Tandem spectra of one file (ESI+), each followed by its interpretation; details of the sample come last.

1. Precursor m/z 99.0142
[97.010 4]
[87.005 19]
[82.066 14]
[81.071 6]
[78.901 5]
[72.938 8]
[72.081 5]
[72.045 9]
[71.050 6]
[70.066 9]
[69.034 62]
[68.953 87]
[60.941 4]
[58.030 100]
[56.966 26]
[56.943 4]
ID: Unassigned. The spectrum may be mixed. It comes off at 17.8 min. CE 55.

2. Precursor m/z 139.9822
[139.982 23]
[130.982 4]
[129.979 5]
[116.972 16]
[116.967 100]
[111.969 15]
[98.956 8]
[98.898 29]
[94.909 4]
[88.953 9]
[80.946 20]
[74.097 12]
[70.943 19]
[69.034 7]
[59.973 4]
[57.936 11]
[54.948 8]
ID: Likely inorganic or metal-containing ion. It comes off at 17.8 min. CE 55.

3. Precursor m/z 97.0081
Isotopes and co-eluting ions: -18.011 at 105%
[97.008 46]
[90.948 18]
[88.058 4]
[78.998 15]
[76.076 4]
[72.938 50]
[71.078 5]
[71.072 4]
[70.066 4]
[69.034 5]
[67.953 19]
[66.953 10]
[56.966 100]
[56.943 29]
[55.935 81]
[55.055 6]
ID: Likely inorganic or metal-containing ion. It comes off at 17.8 min. CE 55.

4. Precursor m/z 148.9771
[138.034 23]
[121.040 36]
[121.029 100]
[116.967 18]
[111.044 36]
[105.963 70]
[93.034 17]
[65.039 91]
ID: No annotation. The spectrum may be mixed. It comes off at 17.8 min. CE 55.

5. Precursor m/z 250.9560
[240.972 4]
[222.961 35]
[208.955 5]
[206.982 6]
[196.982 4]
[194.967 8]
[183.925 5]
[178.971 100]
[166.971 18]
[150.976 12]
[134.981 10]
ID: Likely inorganic or metal-containing ion. It comes off at 17.9 min. CE 55.

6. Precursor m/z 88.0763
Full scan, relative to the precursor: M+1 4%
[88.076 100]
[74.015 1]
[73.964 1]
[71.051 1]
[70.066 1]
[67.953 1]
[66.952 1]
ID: Ion C4H10NO+, likely [M+H]+ of C4H9NO; structure open. It comes off at 17.9 min. CE 55.

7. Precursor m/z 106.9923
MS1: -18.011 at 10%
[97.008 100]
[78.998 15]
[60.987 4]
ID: Reads as aluminium adduct ion (AlCH4O4+). It comes off at 17.9 min. CE 55.

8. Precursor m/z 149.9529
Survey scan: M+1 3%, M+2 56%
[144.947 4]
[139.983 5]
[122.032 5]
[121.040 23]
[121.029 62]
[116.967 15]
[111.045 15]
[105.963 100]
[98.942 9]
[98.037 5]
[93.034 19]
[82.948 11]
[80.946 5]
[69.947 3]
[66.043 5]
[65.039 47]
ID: Mass differences fit CO2 to 105.963. It comes off at 17.9 min. CE 55.

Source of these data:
Source: Bacteroides fragilis
MS platform: Thermo Q-Exactive HF
Time: 24 h
Method: Fmoc-derivatization-LC-HRMS
Material: microbial cells
Strain: ATCC 25285
Treatment: 13C-labelled inulin tracer
Sample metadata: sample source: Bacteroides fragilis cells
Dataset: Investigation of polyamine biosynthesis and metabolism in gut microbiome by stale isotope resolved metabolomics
